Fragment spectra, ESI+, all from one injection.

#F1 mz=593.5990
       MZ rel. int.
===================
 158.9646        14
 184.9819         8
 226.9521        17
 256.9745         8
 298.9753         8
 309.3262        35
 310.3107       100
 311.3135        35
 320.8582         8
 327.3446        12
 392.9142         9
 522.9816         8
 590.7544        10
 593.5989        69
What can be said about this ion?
[M+H]+ of C38H76N2O2; a weak lead is CCCCCCCCCCCCCCCCCC(=O)NCCNC(=O)CCCCCCCCCCCCCCCCC or something close to it. Likely class: Fatty Acyls. (p = 0.51). tR 651 s.
Peak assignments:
309.3262 = C20H41N2+
310.3107 = C20H40NO+
593.5989 = C38H77N2O2+ (precursor)
Ranked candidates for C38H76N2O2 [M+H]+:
CCCCCCCCCCCCCCCCCC(=O)NCCNC(=O)CCCCCCCCCCCCCCCCC, p=51%
CC(C)CCCCCCCCCCCCCCC(=O)NCCNC(=O)CCCCCCCCCCCCCCC(C)C, p=7%
something else, p=42%

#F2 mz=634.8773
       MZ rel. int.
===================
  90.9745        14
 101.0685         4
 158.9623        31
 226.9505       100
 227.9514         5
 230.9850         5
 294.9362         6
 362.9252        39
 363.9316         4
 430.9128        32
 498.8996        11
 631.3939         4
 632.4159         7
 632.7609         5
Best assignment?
Reads as inorganic or metal-containing ion. (p = 0.80). tR 636 s.

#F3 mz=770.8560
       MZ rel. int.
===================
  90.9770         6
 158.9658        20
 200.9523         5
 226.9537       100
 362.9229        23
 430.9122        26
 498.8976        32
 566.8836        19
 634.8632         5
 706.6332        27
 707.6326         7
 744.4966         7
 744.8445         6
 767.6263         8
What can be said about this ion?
Probably not a sample metabolite as such: salt cluster ion, C11H7O18F6Na10+. This scan alone may not settle the call. (p = 0.79). tR 650 s.

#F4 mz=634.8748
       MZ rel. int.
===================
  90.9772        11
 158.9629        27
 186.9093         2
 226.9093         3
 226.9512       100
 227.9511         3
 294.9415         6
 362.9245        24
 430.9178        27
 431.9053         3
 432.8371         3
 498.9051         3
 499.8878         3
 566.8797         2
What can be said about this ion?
Reads as inorganic or metal-containing ion. (p = 0.80). tR 664 s.

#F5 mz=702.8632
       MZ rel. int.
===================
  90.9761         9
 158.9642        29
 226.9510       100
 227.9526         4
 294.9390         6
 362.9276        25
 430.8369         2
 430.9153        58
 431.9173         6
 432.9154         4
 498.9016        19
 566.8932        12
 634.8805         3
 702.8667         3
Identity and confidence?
Probably not a sample metabolite as such: salt cluster ion, C10H6O16F6Na9+. (p = 0.91). tR 663 s.

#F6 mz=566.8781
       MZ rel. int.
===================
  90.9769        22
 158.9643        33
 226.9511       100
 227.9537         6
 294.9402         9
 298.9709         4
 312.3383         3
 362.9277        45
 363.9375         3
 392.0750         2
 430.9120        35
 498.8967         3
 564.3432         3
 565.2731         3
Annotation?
Reads as inorganic or metal-containing ion. (p = 0.80). tR 656 s.

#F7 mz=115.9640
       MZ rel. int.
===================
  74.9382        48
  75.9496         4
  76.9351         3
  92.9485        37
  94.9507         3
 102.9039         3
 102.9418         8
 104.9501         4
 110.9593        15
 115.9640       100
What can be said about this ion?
Reads as inorganic or metal-containing ion. (p = 0.80). tR 665 s.

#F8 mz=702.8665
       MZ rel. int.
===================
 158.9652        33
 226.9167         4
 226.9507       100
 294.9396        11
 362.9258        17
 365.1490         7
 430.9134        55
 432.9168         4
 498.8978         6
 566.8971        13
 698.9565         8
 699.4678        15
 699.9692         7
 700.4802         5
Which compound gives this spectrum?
Probably not a sample metabolite as such: salt cluster ion, C10H6O16F6Na9+. This scan alone may not settle the call. (p = 0.82). tR 651 s.

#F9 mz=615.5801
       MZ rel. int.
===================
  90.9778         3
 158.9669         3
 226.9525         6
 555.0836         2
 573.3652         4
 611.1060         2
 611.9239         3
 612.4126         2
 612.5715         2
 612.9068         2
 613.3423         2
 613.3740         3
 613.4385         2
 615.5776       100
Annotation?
Tentative composition C38H76N2NaO2+. Another ion of the same compound would help confirm this. tR 647 s.

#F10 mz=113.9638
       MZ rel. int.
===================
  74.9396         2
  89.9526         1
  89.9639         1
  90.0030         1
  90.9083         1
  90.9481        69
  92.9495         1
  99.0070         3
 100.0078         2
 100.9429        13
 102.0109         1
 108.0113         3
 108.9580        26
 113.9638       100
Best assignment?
Reads as inorganic or metal-containing ion. (p = 0.80). tR 666 s.

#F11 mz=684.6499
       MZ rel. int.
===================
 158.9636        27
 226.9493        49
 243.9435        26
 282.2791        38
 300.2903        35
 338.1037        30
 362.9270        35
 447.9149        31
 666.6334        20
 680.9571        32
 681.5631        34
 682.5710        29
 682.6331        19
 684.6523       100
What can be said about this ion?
Tentative composition C42H86NO5+. Much of the strong signal is not assigned to this ion. tR 645 s.

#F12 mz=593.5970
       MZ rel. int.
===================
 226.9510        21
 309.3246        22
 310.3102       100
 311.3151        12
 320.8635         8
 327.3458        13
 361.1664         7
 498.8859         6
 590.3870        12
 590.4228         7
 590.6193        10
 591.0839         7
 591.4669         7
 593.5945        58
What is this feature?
Likely formula C38H76N2O2 ([M+H]+, ion C38H77N2O2+). Likely class: Fatty Acyls. (p = 0.75). tR 652 s.
Peak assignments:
309.3246 = C20H41N2+
310.3102 = C20H40NO+
593.5945 = C38H77N2O2+ (precursor)
Ranked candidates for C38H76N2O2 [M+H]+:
CCCCCCCCCCCCCCCCCC(=O)NCCNC(=O)CCCCCCCCCCCCCCCCC, p=44%
CC(C)CCCCCCCCCCCCCCC(=O)NCCNC(=O)CCCCCCCCCCCCCCC(C)C, p=10%
something else, p=46%

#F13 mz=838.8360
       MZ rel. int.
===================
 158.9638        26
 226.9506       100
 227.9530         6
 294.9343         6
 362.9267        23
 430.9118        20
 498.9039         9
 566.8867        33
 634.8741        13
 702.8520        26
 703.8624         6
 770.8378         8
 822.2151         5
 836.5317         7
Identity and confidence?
Probably not a sample metabolite as such: salt cluster ion, C12H8O20F6Na11+. (p = 0.89). tR 657 s.

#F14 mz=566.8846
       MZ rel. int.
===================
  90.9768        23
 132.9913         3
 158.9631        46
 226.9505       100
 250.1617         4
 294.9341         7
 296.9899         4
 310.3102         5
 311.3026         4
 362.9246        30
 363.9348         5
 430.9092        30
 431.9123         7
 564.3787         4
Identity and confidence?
Reads as inorganic or metal-containing ion. (p = 0.80). tR 637 s.

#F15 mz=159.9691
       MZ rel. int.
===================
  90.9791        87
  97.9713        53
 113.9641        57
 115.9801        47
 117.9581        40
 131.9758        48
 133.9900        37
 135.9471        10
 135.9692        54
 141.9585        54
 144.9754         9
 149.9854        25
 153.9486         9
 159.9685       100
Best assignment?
Tentative composition C4H2NO4S+. This scan alone may not settle the call. tR 666 s.

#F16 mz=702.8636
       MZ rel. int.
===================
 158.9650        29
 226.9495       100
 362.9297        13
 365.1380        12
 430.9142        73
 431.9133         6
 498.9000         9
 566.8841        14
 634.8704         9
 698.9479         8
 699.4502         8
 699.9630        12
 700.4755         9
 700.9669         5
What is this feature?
Probably not a sample metabolite as such: salt cluster ion, C10H6O16F6Na9+. This scan alone may not settle the call. (p = 0.89). tR 636 s.

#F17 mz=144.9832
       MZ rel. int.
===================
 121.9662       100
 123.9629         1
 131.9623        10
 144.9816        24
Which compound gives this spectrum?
Tentative composition C5H2N2NaS+. This scan alone may not settle the call. Much of the strong signal is not assigned to this ion. tR 644 s.

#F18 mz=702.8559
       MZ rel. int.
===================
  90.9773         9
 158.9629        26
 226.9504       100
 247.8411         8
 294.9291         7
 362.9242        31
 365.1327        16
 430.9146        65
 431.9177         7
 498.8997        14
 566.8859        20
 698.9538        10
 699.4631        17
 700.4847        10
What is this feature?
Probably not a sample metabolite as such: salt cluster ion, C10H6O16F6Na9+. (p = 0.91). tR 638 s.

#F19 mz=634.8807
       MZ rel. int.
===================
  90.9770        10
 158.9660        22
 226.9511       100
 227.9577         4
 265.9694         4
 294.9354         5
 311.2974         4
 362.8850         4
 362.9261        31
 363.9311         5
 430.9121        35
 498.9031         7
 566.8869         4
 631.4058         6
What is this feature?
Reads as inorganic or metal-containing ion. (p = 0.80). tR 650 s.

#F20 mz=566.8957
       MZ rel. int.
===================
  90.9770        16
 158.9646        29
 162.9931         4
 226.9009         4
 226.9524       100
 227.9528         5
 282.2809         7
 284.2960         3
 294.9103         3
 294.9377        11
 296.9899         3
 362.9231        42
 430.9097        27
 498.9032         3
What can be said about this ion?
Reads as inorganic or metal-containing ion. (p = 0.80). tR 636 s.

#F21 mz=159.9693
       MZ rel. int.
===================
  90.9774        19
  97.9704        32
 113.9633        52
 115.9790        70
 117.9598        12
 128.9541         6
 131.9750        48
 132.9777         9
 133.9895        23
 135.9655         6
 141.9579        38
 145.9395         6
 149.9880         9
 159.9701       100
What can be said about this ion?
Reads as inorganic or metal-containing ion. (p = 0.80). tR 667 s.

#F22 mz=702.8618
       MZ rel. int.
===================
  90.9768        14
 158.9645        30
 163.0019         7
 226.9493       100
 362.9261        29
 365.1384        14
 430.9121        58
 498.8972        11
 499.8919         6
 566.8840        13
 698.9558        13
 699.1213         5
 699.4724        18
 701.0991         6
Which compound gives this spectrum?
Probably not a sample metabolite as such: salt cluster ion, C10H6O16F6Na9+. (p = 0.91). tR 637 s.

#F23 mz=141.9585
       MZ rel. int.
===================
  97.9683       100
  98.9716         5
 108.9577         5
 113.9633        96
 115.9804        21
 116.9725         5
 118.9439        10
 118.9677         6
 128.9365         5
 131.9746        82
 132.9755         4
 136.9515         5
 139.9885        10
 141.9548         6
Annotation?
Reads as inorganic or metal-containing ion. (p = 0.80). tR 667 s.

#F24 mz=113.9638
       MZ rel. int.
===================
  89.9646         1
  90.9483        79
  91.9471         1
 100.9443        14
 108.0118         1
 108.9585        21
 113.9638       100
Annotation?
Reads as inorganic or metal-containing ion. (p = 0.80). tR 667 s.

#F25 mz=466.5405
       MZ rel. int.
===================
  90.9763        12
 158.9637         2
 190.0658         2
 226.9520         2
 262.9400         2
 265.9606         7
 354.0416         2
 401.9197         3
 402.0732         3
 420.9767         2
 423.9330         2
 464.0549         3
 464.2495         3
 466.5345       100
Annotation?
Reads as inorganic or metal-containing ion. (p = 0.65). tR 639 s.

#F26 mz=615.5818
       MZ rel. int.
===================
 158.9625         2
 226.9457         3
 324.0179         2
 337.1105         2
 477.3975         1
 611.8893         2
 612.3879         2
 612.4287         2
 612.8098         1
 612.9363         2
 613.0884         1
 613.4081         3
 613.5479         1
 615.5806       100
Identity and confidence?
Tentative composition C38H76N2NaO2+. Another ion of the same compound would help confirm this. tR 648 s.

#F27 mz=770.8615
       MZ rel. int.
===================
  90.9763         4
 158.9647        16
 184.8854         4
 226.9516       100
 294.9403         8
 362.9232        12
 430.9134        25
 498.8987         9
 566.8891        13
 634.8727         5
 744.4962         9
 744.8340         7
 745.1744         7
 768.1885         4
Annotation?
Probably not a sample metabolite as such: salt cluster ion, C11H7O18F6Na10+. (p = 0.90). tR 661 s.

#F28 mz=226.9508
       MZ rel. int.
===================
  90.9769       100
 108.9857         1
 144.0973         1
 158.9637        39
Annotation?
Probably not a sample metabolite as such: salt cluster ion, C3HO4F3Na3+. This scan alone may not settle the call. (p = 0.93). tR 663 s.

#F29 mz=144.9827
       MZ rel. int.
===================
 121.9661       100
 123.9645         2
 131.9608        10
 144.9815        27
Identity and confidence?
Reads as inorganic or metal-containing ion. (p = 0.80). tR 659 s.

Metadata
MS platform: maXis
Study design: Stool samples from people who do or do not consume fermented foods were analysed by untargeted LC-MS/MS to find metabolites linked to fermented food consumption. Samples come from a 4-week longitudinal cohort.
Run type: blank
Project: Danone fermentation study
Accession: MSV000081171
